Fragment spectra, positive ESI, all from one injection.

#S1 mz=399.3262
60.0813 38
69.0703 80 C5H9+
81.0702 100 C6H9+
85.0287 85 C4H5O2+
93.0701 36 C7H9+
95.0857 72 C7H11+
97.0650 28 C6H9O+
99.0442 53 C5H7O2+
99.0806 89 C6H11O+
107.0857 42 C8H11+
109.1014 55 C8H13+
119.0856 33 C9H11+
121.1013 43 C9H13+
125.0963 28 C8H13O+
127.1118 26 C8H15O+
133.1013 38 C10H13+
135.1170 42 C10H15+
145.1013 35 C11H13+
147.1170 37 C11H15+
159.1171 47 C12H15+
161.1327 45 C12H17+
235.1695 26 C15H23O2+
253.1953 43 C19H25+
255.2109 81 C19H27+
259.1328 76
277.1800 81
381.3168 48 C27H41O+ loss of H2O
399.3290 51 C27H43O2+ (precursor)
Which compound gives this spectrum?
C27H43O2+; most likely C27H42O2 as [M+H]+. No structure assigned. Class: Steroids and steroid derivatives. Observed at 2.8 min.
Possible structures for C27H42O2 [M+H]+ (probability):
  CC(C)=CCC(=O)C(C)C1CCC2C3CC=C4CCCC(O)C4(C)C3CCC12C (0.24)
  CC(C)C(=O)C=CC(C)C1CCC2C3CCC4=CC(O)CCC4(C)C3CCC12C (in silico) (0.03)
  something else (0.73)

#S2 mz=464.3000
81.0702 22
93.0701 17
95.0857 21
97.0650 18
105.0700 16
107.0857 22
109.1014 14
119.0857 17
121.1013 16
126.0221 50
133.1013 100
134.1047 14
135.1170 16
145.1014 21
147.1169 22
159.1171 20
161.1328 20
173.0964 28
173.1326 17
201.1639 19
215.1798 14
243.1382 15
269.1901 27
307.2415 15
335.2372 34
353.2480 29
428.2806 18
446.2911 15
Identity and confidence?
Losses from the precursor: H2O to 446.2911, 2 H2O to 428.2806. Small ions: 173.1326 C13H17+, 161.1328 C12H17+, 159.1171 C12H15+, 147.1169 C11H15+, 145.1014 C11H13+, 135.1170 C10H15+, 133.1013 C10H13+, 121.1013 C9H13+, 119.0857 C9H11+, 109.1014 C8H13+, 107.0857 C8H11+, 105.0700 C8H9+, 95.0857 C7H11+, 93.0701 C7H9+, 81.0702 C6H9+. Observed at 2.8 min.

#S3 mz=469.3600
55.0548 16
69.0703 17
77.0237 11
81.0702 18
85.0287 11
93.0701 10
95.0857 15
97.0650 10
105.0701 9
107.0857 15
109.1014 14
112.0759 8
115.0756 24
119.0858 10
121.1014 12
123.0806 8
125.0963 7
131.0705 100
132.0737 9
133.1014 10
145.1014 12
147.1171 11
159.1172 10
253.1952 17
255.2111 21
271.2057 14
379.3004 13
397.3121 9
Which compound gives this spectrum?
Small ions: 159.1172 C12H15+, 147.1171 C11H15+, 145.1014 C11H13+, 133.1014 C10H13+, 121.1014 C9H13+, 119.0858 C9H11+, 109.1014 C8H13+, 107.0857 C8H11+, 105.0701 C8H9+, 95.0857 C7H11+, 93.0701 C7H9+, 85.0287 C4H5O2+, 81.0702 C6H9+, 77.0237 C2H5O3+, 69.0703 C5H9+, 55.0548 C4H7+. Observed at 2.8 min.

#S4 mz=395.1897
81.0702 47 C6H9+
93.0701 37 C7H9+
95.0857 47 C7H11+
105.0701 32 C8H9+
107.0857 47 C8H11+
109.1013 29 C8H13+
119.0857 29 C9H11+
121.1014 29 C9H13+
125.0963 30 C8H13O+
131.0858 35 C10H11+
133.1014 34 C10H13+
145.1014 51 C11H13+
147.1171 70 C11H15+
149.1328 44 C11H17+
157.1016 44 C12H13+
159.1172 85 C12H15+
161.1328 100 C12H17+
169.1013 26 C13H13+
171.1171 33 C13H15+
173.1327 34 C13H17+
185.1328 28 C14H17+
197.1327 31 C15H17+
223.1488 28
239.1800 30
253.1953 50
255.2111 41
279.2107 66
297.2212 83
Which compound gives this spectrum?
Tentative composition C15H32NaO10+. This ion alone may not settle the call. Observed at 2.9 min.

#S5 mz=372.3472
81.0702 11 C6H9+
83.0857 5 C6H11+
89.0599 9
93.0701 9 C7H9+
95.0857 14 C7H11+
99.0443 10 C5H7O2+
105.0701 7 C8H9+
107.0858 12 C8H11+
109.1014 9 C8H13+
119.0858 7 C9H11+
121.1014 9 C9H13+
123.0807 5 C8H11O+
125.0964 7 C8H13O+
127.1119 7 C8H15O+
131.0858 6 C10H11+
133.1013 10 C10H13+
135.1171 6 C10H15+
145.1015 7 C11H13+
147.1172 9 C11H15+
149.0602 10
155.1069 6 C9H15O2+
159.1172 16 C12H15+
161.1329 10 C12H17+
173.1325 9 C13H17+
185.1326 5
337.2524 8
355.2639 36
372.3479 100 C22H46NO3+ (precursor)
Annotation?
Tentative composition C22H46NO3+. Observed at 2.9 min.

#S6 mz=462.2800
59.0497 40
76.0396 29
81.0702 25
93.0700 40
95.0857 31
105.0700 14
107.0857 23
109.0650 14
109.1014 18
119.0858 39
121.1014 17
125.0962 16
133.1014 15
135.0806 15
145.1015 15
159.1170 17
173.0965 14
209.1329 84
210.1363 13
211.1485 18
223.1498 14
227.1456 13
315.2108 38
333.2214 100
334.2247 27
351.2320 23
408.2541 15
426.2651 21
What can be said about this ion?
Small ions: 159.1170 C12H15+, 145.1015 C11H13+, 133.1014 C10H13+, 121.1014 C9H13+, 119.0858 C9H11+, 109.1014 C8H13+, 107.0857 C8H11+, 105.0700 C8H9+, 95.0857 C7H11+, 93.0700 C7H9+, 81.0702 C6H9+, 76.0396 C2H6NO2+, 59.0497 C3H7O+. Observed at 2.9 min.

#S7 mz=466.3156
76.0397 43 C2H6NO2+
81.0702 25 C6H9+
85.0650 11 C5H9O+
93.0701 12 C7H9+
95.0857 23 C7H11+
105.0700 11 C8H9+
107.0857 18 C8H11+
109.1014 18 C8H13+
119.0856 11 C9H11+
121.1014 19 C9H13+
126.0221 100
133.1014 14 C10H13+
135.1170 24 C10H15+
145.1015 12 C11H13+
147.1171 19 C11H15+
149.1329 18 C11H17+
158.0815 13 C7H12NO3+
159.1172 20 C12H15+
161.1329 21 C12H17+
163.1484 11 C12H19+
213.1640 12 C16H21+
319.2421 12 C24H31+
323.2738 19 C24H35+
337.2526 26 C24H33O+
341.2845 18 C24H37O+
369.2429 12 C24H33O3+ loss of C2H11NO3
412.2860 21 C26H38NO3+ loss of 3 H2O
430.2963 34 C26H40NO4+ loss of 2 H2O
What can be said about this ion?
Composition C26H44NO6+; not identified further. Class: Steroids and steroid derivatives. Observed at 2.9 min.

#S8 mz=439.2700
59.0497 20 C3H7O+
81.0702 15 C6H9+
93.0701 10 C7H9+
95.0857 22 C7H11+
105.0701 8 C8H9+
107.0857 13 C8H11+
109.1014 12 C8H13+
121.1014 16 C9H13+
131.0858 9 C10H11+
133.1014 15 C10H13+
135.1169 9 C10H15+
145.1015 15 C11H13+
147.1172 11 C11H15+
149.1328 9 C11H17+
157.1016 11 C12H13+
159.1171 15 C12H15+
171.1171 12 C13H15+
173.1328 15 C13H17+
185.1327 14 C14H17+
187.1485 11 C14H19+
199.1485 13 C15H19+
213.1644 10 C16H21+
225.1647 10 C17H21+
281.2263 100 C21H29+
282.2297 29
402.2468 15
420.2573 23
421.2608 10
Annotation?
Tentative composition C24H39O7+. Observed at 2.9 min.

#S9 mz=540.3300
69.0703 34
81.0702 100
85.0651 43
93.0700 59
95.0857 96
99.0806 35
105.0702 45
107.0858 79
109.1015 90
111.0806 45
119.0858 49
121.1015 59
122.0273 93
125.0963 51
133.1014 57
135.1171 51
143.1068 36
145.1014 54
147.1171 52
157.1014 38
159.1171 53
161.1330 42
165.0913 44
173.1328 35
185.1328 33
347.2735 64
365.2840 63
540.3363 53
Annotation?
Small ions: 173.1328 C13H17+, 161.1330 C12H17+, 159.1171 C12H15+, 157.1014 C12H13+, 147.1171 C11H15+, 145.1014 C11H13+, 135.1171 C10H15+, 133.1014 C10H13+, 121.1015 C9H13+, 119.0858 C9H11+, 109.1015 C8H13+, 107.0858 C8H11+, 105.0702 C8H9+, 95.0857 C7H11+, 93.0700 C7H9+, 81.0702 C6H9+, 69.0703 C5H9+. Tentative formulas, best first: C25H51NO9P+, score 0.44. Observed at 3.0 min.

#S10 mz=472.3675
81.0702 28 C6H9+
93.0701 18 C7H9+
95.0857 28 C7H11+
107.0857 25 C8H11+
109.1014 19 C8H13+
119.0857 16 C9H11+
121.1013 20 C9H13+
133.1013 18 C10H13+
135.1170 17 C10H15+
145.0862 27 C7H13O3+
145.1013 23 C11H13+
147.1171 21 C11H15+
149.1328 16 C11H17+
159.1172 20 C12H15+
161.1327 20 C12H17+
175.1485 14 C13H19+
201.1641 18 C15H21+
213.1642 16 C16H21+
215.1800 24 C16H23+
253.1953 19 C19H25+
309.2574 20 C23H33+
355.2640 19 C24H35O2+
356.2975 42 C24H38NO+
357.2997 14
401.3057 100 C26H41O3+ loss of H9NO3
402.3095 29
407.2259 14
419.3168 38 C26H43O4+ loss of 2 H2O + NH3
Identity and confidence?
Tentative composition C26H50NO6+. Class: Steroids and steroid derivatives. Observed at 3.0 min.

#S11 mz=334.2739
58.0657 16 C3H8N+
67.0546 2 C5H7+
81.0701 4 C6H9+
85.0650 2 C5H9O+
91.0544 46 C7H7+
92.0576 3
93.0703 2 C7H9+
95.0856 4 C7H11+
97.0650 2 C6H9O+
99.0441 2 C5H7O2+
107.0857 3 C8H11+
109.0650 3 C7H9O+
109.1012 3 C8H13+
111.0808 2 C7H11O+
119.0856 3 C9H11+
121.1013 2 C9H13+
125.0964 2 C8H13O+
133.1015 2 C10H13+
145.1015 3 C11H13+
147.1170 2 C11H15+
149.0600 6 C9H9O2+
149.0963 2 C10H13O+
150.0635 5
242.2117 22 C14H28NO2+ loss of C7H8
243.2151 3
334.2743 100 C21H36NO2+ (precursor)
Identity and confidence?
C21H36NO2+; most likely C21H36NO2 as [M]+. No structure assigned. Observed at 3.0 min.
Possible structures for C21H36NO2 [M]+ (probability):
  C[N+](C)(CCCCCCCCCCCC(=O)O)Cc1ccccc1 (in silico) (0.22)
  something else (0.78)

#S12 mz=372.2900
81.0688 19
93.0685 12
95.0842 20
100.0743 36
105.0685 13
107.0840 19
109.0998 14
119.0840 16
121.0996 14
133.1012 15 C10H13+
135.1169 13 C10H15+
145.1014 16 C11H13+
147.1170 16 C11H15+
159.1171 26 C12H15+
185.1325 14 C14H17+
199.1484 24 C15H19+
209.1330 39
213.1641 25 C16H21+
227.1439 32 C16H19O+
227.1795 15 C17H23+
309.2575 12 C23H33+ loss of CH5NO2
319.2424 50 C24H31+ loss of 2 H2O + NH3
331.2268 15
337.2526 99 C24H33O+ loss of H2O + NH3
338.2560 26
354.2799 100 C24H36NO+ loss of H2O
355.2689 23
372.2941 17 C24H38NO2+ (precursor)
Identity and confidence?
[M+H-2H2O]+ of C24H41NO4; a weak lead is CC(CCC(N)=O)C1CCC2C3C(O)CC4CC(O)CCC4(C)C3CC(O)C12C or something close to it. Class: Steroids and steroid derivatives. Observed at 3.0 min.
Possible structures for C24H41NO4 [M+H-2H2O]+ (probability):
  CC(CCC(N)=O)C1CCC2C3C(O)CC4CC(O)CCC4(C)C3CC(O)C12C (0.38)
  something else (0.62)

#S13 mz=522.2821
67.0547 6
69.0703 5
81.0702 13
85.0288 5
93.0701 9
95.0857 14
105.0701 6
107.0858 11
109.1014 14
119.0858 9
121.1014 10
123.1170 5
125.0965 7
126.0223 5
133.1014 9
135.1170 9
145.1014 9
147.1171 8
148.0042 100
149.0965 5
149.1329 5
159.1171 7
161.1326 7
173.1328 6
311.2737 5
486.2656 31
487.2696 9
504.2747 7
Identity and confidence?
Small ions: 173.1328 C13H17+, 161.1326 C12H17+, 159.1171 C12H15+, 149.1329 C11H17+, 147.1171 C11H15+, 145.1014 C11H13+, 135.1170 C10H15+, 133.1014 C10H13+, 125.0965 C8H13O+, 123.1170 C9H15+, 121.1014 C9H13+, 119.0858 C9H11+, 109.1014 C8H13+, 107.0858 C8H11+, 105.0701 C8H9+, 95.0857 C7H11+, 93.0701 C7H9+, 85.0288 C4H5O2+, 81.0702 C6H9+, 69.0703 C5H9+, 67.0547 C5H7+. Observed at 3.0 min.

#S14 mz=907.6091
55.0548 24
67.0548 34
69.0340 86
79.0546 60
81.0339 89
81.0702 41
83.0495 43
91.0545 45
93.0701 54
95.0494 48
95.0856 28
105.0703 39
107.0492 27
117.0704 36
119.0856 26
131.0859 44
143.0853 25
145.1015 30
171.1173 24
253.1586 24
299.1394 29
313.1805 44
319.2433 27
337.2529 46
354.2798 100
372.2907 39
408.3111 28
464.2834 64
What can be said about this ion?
Small ions: 171.1173 C13H15+, 145.1015 C11H13+, 143.0853 C11H11+, 131.0859 C10H11+, 119.0856 C9H11+, 117.0704 C9H9+, 105.0703 C8H9+, 95.0856 C7H11+, 93.0701 C7H9+, 91.0545 C7H7+, 83.0495 C5H7O+, 81.0702 C6H9+, 81.0339 C5H5O+, 79.0546 C6H7+, 69.0340 C4H5O+, 67.0548 C5H7+, 55.0548 C4H7+. Observed at 3.1 min.

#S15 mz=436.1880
81.0690 5 C6H9+
89.0587 5
95.0845 5
97.1001 5
107.0844 6
119.0857 5 C9H11+
121.1014 4 C9H13+
125.0964 7 C8H13O+
175.1119 6 C12H15O+
189.1111 4
227.1282 5 C12H19O4+
235.1329 8 C14H19O3+
253.1340 7 C16H17N2O+
281.1285 15 C17H17N2O2+
299.1388 100 C17H19N2O3+
300.1420 19
377.1577 10
436.1880 20 C24H26N3O5+ (precursor)
What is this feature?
C24H26N3O5+; most likely C24H25N3O5 as [M+H]+. No structure assigned. This scan alone may not settle the call. Observed at 3.1 min.

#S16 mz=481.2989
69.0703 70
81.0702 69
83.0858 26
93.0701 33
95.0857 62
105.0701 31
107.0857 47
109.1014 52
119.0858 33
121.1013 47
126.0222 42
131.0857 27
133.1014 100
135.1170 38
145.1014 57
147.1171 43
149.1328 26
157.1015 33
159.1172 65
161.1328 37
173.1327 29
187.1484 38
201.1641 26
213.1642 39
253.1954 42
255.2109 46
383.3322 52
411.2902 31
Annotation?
Small ions: 173.1327 C13H17+, 161.1328 C12H17+, 159.1172 C12H15+, 157.1015 C12H13+, 149.1328 C11H17+, 147.1171 C11H15+, 145.1014 C11H13+, 135.1170 C10H15+, 133.1014 C10H13+, 131.0857 C10H11+, 121.1013 C9H13+, 119.0858 C9H11+, 109.1014 C8H13+, 107.0857 C8H11+, 105.0701 C8H9+, 95.0857 C7H11+, 93.0701 C7H9+, 83.0858 C6H11+, 81.0702 C6H9+, 69.0703 C5H9+. Tentative formulas, best first: C27H45O5S+, score 0.35. Observed at 3.1 min.

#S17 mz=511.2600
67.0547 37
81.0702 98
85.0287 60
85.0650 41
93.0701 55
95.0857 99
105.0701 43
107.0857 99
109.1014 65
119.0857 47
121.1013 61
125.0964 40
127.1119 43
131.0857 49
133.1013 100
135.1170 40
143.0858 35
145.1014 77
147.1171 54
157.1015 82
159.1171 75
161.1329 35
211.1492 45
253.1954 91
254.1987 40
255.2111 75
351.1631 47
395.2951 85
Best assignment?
Small ions: 161.1329 C12H17+, 159.1171 C12H15+, 157.1015 C12H13+, 147.1171 C11H15+, 145.1014 C11H13+, 143.0858 C11H11+, 135.1170 C10H15+, 133.1013 C10H13+, 131.0857 C10H11+, 121.1013 C9H13+, 119.0857 C9H11+, 109.1014 C8H13+, 107.0857 C8H11+, 105.0701 C8H9+, 95.0857 C7H11+, 93.0701 C7H9+, 85.0287 C4H5O2+, 81.0702 C6H9+, 67.0547 C5H7+. Tentative formulas, best first: C32H35N2O4+, score 0.16. Observed at 3.2 min.

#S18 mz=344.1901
57.0705 34 C4H9+
67.0547 28 C5H7+
71.0859 37 C5H11+
81.0702 57 C6H9+
88.0395 28 C3H6NO2+
89.0599 38
93.0701 37 C7H9+
95.0857 59 C7H11+
97.1014 24 C7H13+
105.0337 77 C7H5O+
107.0857 34 C8H11+
109.1014 33 C8H13+
119.0858 23 C9H11+
121.1014 31 C9H13+
123.0806 26 C8H11O+
125.0962 28 C8H13O+
133.0862 24
155.1433 43 C10H19O+
163.0757 100 C10H11O2+
222.1857 97 C14H24NO+
223.1697 42 C14H23O2+
239.1467 95 C14H23OS+
240.1960 27 C14H26NO2+
273.1852 24
280.1728 23 C16H26NOS+ loss of CH2O2 + H2O
291.1956 55
309.2055 23
344.1898 84 C17H30NO4S+ (precursor)
What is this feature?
C17H30NO4S+; most likely C17H29NO4S as [M+H]+. No structure assigned. Observed at 3.2 min.

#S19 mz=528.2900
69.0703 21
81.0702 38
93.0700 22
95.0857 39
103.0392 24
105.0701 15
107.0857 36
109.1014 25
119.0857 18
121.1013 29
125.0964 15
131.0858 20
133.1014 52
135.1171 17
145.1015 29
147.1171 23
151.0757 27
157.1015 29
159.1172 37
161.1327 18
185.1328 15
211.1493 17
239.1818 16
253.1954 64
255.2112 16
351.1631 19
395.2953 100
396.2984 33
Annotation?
Small ions: 161.1327 C12H17+, 159.1172 C12H15+, 157.1015 C12H13+, 147.1171 C11H15+, 145.1015 C11H13+, 135.1171 C10H15+, 133.1014 C10H13+, 131.0858 C10H11+, 121.1013 C9H13+, 119.0857 C9H11+, 109.1014 C8H13+, 107.0857 C8H11+, 105.0701 C8H9+, 103.0392 C4H7O3+, 95.0857 C7H11+, 93.0700 C7H9+, 81.0702 C6H9+, 69.0703 C5H9+. Tentative formulas, best first: C29H42N3O4S+, score 0.08. Observed at 3.2 min.

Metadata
Organism: Homo sapiens
Acquired on: Q Exactive
This injection: time: day 5; method: C18 reverse phase, positive ESI, Q Exactive; material: feces; extract: ethanol-water (9:1)
